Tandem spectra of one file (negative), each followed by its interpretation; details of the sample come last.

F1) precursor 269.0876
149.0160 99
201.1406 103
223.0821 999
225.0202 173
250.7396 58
Ion formula probably C9H17O9-. Confidence 0.68. RT 406 s. Collision energy 35.
Fragment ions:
m/z 223.0821 C8H15O7- (CH2O2 lost)

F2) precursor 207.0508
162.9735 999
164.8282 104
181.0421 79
Ion formula probably C7H11O7-. Much of the strong signal is not assigned to this ion. The spectrum may be mixed. RT 408 s. Collision energy 35.

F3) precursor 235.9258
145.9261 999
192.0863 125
Reads as inorganic or metal-containing ion. This scan alone may not settle the call. Confidence 0.78. RT 392 s. Collision energy 35.

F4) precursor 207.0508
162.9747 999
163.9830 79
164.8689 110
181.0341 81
Ion formula probably C7H11O7-. This scan alone may not settle the call. Much of the strong signal is not assigned to this ion. The spectrum may be mixed. RT 411 s. Collision energy 35.

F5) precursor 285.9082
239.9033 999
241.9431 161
Reads as inorganic or metal-containing ion. Confidence 0.65. RT 409 s. Collision energy 35.

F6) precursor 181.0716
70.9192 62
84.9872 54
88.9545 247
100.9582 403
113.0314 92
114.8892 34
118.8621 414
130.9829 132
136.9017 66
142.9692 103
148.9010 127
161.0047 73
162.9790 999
Ion formula probably C6H13O6-. Much of the strong signal is not assigned to this ion. RT 424 s. Collision energy 35.

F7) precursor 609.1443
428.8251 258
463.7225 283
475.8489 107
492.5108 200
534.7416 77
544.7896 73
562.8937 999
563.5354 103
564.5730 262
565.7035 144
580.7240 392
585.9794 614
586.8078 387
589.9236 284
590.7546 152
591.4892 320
Ion formula probably C27H29O16-. This scan alone may not settle the call. Much of the strong signal is not assigned to this ion. RT 397 s. Collision energy 35.

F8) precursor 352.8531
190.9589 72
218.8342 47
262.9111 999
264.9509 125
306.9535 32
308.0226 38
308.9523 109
Reads as inorganic or metal-containing ion. This scan alone may not settle the call. Confidence 0.78. RT 393 s. Collision energy 35.

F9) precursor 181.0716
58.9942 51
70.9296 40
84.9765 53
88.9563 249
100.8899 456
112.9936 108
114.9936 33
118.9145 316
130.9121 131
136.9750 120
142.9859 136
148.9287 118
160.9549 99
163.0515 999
Ion formula probably C6H13O6-. This scan alone may not settle the call. Much of the strong signal is not assigned to this ion. RT 421 s. Collision energy 35.

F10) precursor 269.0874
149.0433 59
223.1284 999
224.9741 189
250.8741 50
Ion formula probably C9H17O9-. This ion alone may not settle the call. Much of the strong signal is not assigned to this ion. RT 402 s. Collision energy 35.

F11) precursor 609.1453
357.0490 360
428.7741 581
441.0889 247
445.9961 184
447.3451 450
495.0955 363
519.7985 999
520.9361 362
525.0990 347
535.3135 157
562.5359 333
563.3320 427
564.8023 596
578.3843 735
Ion formula probably C27H29O16-. Much of the strong signal is not assigned to this ion. RT 391 s. Collision energy 35.

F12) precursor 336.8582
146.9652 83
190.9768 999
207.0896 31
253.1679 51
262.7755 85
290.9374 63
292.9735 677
Reads as inorganic or metal-containing ion. Confidence 0.65. RT 406 s. Collision energy 35.

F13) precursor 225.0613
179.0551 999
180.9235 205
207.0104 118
Ion formula probably C7H13O8-. RT 394 s. Collision energy 35.

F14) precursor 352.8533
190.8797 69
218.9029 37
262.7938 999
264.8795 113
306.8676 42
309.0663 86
Reads as inorganic or metal-containing ion. This scan alone may not settle the call. Confidence 0.78. RT 396 s. Collision energy 35.

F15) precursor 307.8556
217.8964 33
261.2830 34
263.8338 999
Reads as inorganic or metal-containing ion. Confidence 0.65. RT 421 s. Collision energy 35.

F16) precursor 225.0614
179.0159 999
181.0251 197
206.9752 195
Ion formula probably C7H13O8-. This scan alone may not settle the call. Much of the strong signal is not assigned to this ion. RT 427 s. Collision energy 35.

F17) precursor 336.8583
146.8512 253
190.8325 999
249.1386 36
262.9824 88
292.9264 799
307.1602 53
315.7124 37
Reads as inorganic or metal-containing ion. Confidence 0.65. RT 403 s. Collision energy 35.

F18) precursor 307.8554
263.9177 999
Reads as inorganic or metal-containing ion. Confidence 0.65. RT 388 s. Collision energy 35.

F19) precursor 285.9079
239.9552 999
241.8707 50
Reads as inorganic or metal-containing ion. Confidence 0.65. RT 412 s. Collision energy 35.

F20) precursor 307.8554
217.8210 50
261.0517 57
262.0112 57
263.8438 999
Reads as inorganic or metal-containing ion. This scan alone may not settle the call. Confidence 0.78. The spectrum may be mixed. RT 418 s. Collision energy 35.

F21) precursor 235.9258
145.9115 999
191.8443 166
Reads as inorganic or metal-containing ion. Confidence 0.65. RT 396 s. Collision energy 35.

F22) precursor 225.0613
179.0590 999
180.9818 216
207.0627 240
Ion formula probably C7H13O8-. RT 396 s. Collision energy 35.

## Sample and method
Listed for the study as a whole: Petroselinum crispum, blank sample
Mass spectrometer: LTQ-FT (Thermo Fisher Scientific)
Sample: cultivar: Paramount; treatment: cultivation shelf grown, 34S labeled; organism: Petroselinum crispum; tissue: root
Project: LC-MS analysis of parsley
Accession: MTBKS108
